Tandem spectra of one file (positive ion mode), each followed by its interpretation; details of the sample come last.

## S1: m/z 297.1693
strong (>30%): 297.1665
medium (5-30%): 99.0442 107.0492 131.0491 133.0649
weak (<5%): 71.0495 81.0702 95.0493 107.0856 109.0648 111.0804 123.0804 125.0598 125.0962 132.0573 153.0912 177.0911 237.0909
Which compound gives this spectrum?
By mass alone: 107.0856 C8H11+, 81.0702 C6H9+, 71.0495 C4H7O+. Retention 2.2 min.

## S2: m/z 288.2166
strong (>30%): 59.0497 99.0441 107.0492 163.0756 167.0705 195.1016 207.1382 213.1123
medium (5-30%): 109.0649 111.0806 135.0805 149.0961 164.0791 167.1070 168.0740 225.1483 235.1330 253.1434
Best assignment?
C15H30NO4+; most likely C15H26O4 as [M+NH4]+. No structure assigned. A better scan would help confirm this. Confidence 0.75. Retention 2.3 min.
Assigned peaks: 225.1483: C13H21O3+ (C2H9NO lost); 207.1382: C13H19O2+ (C2H11NO2 lost); 111.0806: C7H11O+ (C8H19NO3 lost); 109.0649: C7H9O+ (C8H21NO3 lost); 107.0492: C7H7O+ (C8H23NO3 lost); 99.0441: C5H7O2+ (C10H23NO2 lost); 59.0497: C3H7O+

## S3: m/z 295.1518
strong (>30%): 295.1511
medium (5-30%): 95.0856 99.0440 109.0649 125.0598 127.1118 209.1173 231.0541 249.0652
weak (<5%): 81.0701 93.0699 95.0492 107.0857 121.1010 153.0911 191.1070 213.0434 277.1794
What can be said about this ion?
C14H24NaO5+; most likely C14H24O5 as [M+Na]+. No structure assigned. A better scan would help confirm this. Confidence 0.75. Retention 2.3 min.
Assigned peaks: 295.1511: C14H24NaO5+ (precursor); 209.1173: C12H17O3+ (C2H7NaO2 lost); 191.1070: C12H15O2+ (C2H9NaO3 lost); 153.0911: C9H13O2+ (C5H11NaO3 lost); 127.1118: C8H15O+ (C6H9NaO4 lost); 125.0598: C7H9O2+ (C7H15NaO3 lost); 109.0649: C7H9O+ (C7H15NaO4 lost); 107.0857: C8H11+ (C6H13NaO5 lost); 99.0440: C5H7O2+ (C9H17NaO3 lost); 95.0856: C7H11+; 95.0492: C6H7O+; 93.0699: C7H9+; 81.0701: C6H9+

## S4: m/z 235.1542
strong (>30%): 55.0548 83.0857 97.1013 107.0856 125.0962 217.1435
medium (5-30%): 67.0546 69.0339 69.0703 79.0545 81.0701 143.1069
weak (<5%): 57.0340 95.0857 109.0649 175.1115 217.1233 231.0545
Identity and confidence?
Tentatively the lipid MG 8:0;O (C11H22O5, [M+H]+). Confidence 0.76. Retention 2.3 min.
Assigned peaks: 217.1435: C11H21O4+ (H2O lost); 143.1069: C8H15O2+ (C3H8O3 lost); 109.0649: C7H9O+ (C4H14O4 lost); 107.0856: C8H11+ (C3H12O5 lost); 97.1013: C7H13+ (C4H10O5 lost); 95.0857: C7H11+ (C4H12O5 lost); 83.0857: C6H11+ (C5H12O5 lost); 81.0701: C6H9+ (C5H14O5 lost); 79.0545: C6H7+ (C5H16O5 lost); 69.0703: C5H9+ (C6H14O5 lost); 69.0339: C4H5O+ (C7H18O4 lost); 67.0546: C5H7+ (C6H16O5 lost); 57.0340: C3H5O+ (C8H18O4 lost); 55.0548: C4H7+ (C7H16O5 lost)

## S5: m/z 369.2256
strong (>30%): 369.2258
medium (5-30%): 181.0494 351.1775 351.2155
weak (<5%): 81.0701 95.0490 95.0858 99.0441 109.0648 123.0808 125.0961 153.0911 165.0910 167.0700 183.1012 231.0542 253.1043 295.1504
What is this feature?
C18H34NaO6+; most likely C18H34O6 as [M+Na]+. No structure assigned. A better scan would help confirm this. Confidence 0.88. Retention 2.3 min.
Assigned peaks: 369.2258: C18H34NaO6+ (precursor); 351.2155: C18H32NaO5+ (H2O lost); 295.1504: C14H24NaO5+ (C4H10O lost); 253.1043: C11H18NaO5+ (C7H16O lost); 183.1012: C10H15O3+ (C8H19NaO3 lost); 167.0700: C9H11O3+; 165.0910: C10H13O2+; 153.0911: C9H13O2+; 109.0648: C7H9O+; 99.0441: C5H7O2+; 95.0858: C7H11+; 95.0490: C6H7O+; 81.0701: C6H9+

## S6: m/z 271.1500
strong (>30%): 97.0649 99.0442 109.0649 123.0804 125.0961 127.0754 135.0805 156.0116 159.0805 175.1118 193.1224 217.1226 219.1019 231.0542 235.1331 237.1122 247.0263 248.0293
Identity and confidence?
No confident match or formula. Retention 2.3 min.

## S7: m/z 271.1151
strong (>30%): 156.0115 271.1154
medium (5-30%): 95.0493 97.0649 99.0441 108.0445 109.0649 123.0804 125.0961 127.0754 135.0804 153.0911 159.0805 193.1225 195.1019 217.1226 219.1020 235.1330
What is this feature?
Ion formula probably C11H20NaO6+. This ion alone may not settle the call. Confidence 0.85. Retention 2.2 min.
Assigned peaks: 271.1154: C11H20NaO6+ (precursor); 195.1019: C11H15O3+ (H5NaO3 lost); 153.0911: C9H13O2+ (C2H7NaO4 lost); 127.0754: C7H11O2+ (C4H9NaO4 lost); 109.0649: C7H9O+ (C4H11NaO5 lost); 99.0441: C5H7O2+ (C6H13NaO4 lost); 97.0649: C6H9O+ (C5H11NaO5 lost); 95.0493: C6H7O+ (C5H13NaO5 lost)

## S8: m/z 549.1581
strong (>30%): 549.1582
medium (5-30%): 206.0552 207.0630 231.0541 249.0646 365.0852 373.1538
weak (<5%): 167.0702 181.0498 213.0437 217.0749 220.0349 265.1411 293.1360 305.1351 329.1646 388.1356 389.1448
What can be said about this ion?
Ion formula probably C24H30NaO13+. This spectrum alone may not be enough to confirm it. Confidence 0.52. Retention 2.3 min.
Assigned peaks: 549.1582: C24H30NaO13+ (precursor); 389.1448: C17H25O10+ (C7H5NaO3 lost); 305.1351: C15H22NaO5+; 293.1360: C14H22NaO5+; 265.1411: C13H22NaO4+; 207.0630: C9H12NaO4+; 206.0552: C9H11NaO4+•; 181.0498: C9H9O4+; 167.0702: C9H11O3+

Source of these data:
Species: Homo sapiens
Acquired on: Q Exactive
Method: C18 positive ESI, Q Exactive
Extract: ethanol-water (9:1)
Material: arm skin
Clinical group: healthy
Dataset: Amerindians UrbanizationGradient
